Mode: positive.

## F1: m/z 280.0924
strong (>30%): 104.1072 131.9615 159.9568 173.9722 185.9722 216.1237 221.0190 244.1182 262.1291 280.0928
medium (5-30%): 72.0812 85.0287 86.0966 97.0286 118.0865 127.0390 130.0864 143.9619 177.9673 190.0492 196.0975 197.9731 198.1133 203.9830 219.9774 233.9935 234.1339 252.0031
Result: [M+Na]+ of C8H20NO6P; best candidate, uncertain: Glycero-3-phosphocholine, C[N+](C)(C)CCOP(=O)([O-])OCC(O)CO. Eluted at 0.3 min.

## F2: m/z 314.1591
strong (>30%): 99.0441 [C5H7O2+] 107.0493 [C7H7O+] 133.0651 [C9H9O+] 152.0424 173.0963 [C12H13O+] 219.1017 [C13H15O3+ loss of C2H9NO3] 237.1124 [C13H17O4+ loss of C2H7NO2]
medium (5-30%): 74.0969 [C4H12N+] 93.0696 [C7H9+] 95.0489 [C6H7O+] 95.0858 [C7H11+] 97.0288 [C5H5O2+] 97.0647 [C6H9O+] 123.0805 125.0597 [C7H9O2+] 151.0395 [C8H7O3+] 151.0758 [C9H11O2+] 159.0805 [C11H11O+] 177.0915 [C11H13O2+] 183.1021 [C10H15O3+] 191.1068 [C12H15O2+] 201.0908 [C13H13O2+] 261.1115 [C15H17O4+ loss of 2 H2O + NH3] 261.1497 268.1661 279.1225 [C15H19O5+ loss of H2O + NH3] 279.1581 297.1341 [C15H21O6+ loss of NH3]
Result: Tentative composition C15H24NO6+. Confidence 0.64. Eluted at 3.1 min.

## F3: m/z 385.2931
strong (>30%): 385.2948 [C20H42NaO5+ precursor]
medium (5-30%): 57.0706 [C4H9+] 62.9689 69.0702 [C5H9+] 81.0706 [C6H9+] 82.0130 83.0858 [C6H11+] 93.0702 [C7H9+] 95.0862 [C7H11+] 97.1018 [C7H13+] 109.1018 [C8H13+] 113.1129 121.1018 [C9H13+] 127.1125 [C8H15O+] 203.1292 273.9748
Result: Tentatively 3,6,9,12-Tetraoxatetracosan-1-ol, CCCCCCCCCCCCOCCOCCOCCOCCO or a related isomer (C20H42O5, [M+Na]+). This ion alone may not settle the call. Confidence 0.58. Eluted at 5.2 min.

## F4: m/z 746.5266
strong (>30%): 227.2008 [C14H27O2+]
medium (5-30%): 89.0598 [C4H9O2+] 133.0861 [C6H13O3+]
weak (<5%): 87.0439
Result: Tentatively CCCCCCCCCCCC(=O)OCCOCCOCCOCCOCCOCCOCCOCCOCCOCCOCCOCCO or a related isomer (C36H72O14, [M+NH4]+). Likely class: Fatty Acyls. Confidence 0.70. Eluted at 5.5 min.
Candidates for C36H72O14 [M+NH4]+, with the chance of each: CCCCCCCCCCCC(=O)OCCOCCOCCOCCOCCOCCOCCOCCOCCOCCOCCOCCO (70%); other (30%)

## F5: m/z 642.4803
strong (>30%): 255.2319 [C16H31O2+]
medium (5-30%): 57.9331 62.0942 69.0071 77.9741 89.0602 [C4H9O2+] 174.2260 256.2347 310.2054 311.9117 363.1898 457.0755 482.9954 570.9715
Result: Tentatively CCCCCCCCCCCCCC(=O)OCCOCCOCCOCCOCCOCCOCCOCCOCCO or a related isomer (C32H64O11, [M+NH4]+). Likely class: Fatty Acyls. This scan alone may not settle the call. Confidence 0.68. Eluted at 6.1 min.
Candidates for C32H64O11 [M+NH4]+, with the chance of each: CCCCCCCCCCCCCC(=O)OCCOCCOCCOCCOCCOCCOCCOCCOCCO (68%); other (32%)

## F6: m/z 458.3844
strong (>30%): 308.2953 [C20H38NO+]
medium (5-30%): 89.0599 151.0965 [C6H15O4+] 361.3315 [C21H45O4+ loss of C5H7NO]
weak (<5%): 56.0495 57.0705 88.9437 133.0854 162.9217 226.9260 266.7900 267.0586 268.8176
Result: [M+H]+ of C26H51NO5; probably CCCCCCCCC=CCCCCCCCC(=O)NCCOCCOCCOCCO or a near isomer. Confidence 0.72. Eluted at 6.2 min.
Candidates for C26H51NO5 [M+H]+, with the chance of each: CCCCCCCCC=CCCCCCCCC(=O)NCCOCCOCCOCCO (72%); other (28%)

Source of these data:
Source: Homo sapiens
Acquired on: Q Exactive
Sample metadata: material: skin swab
Data set: Pharm vs Control Skin study
Repository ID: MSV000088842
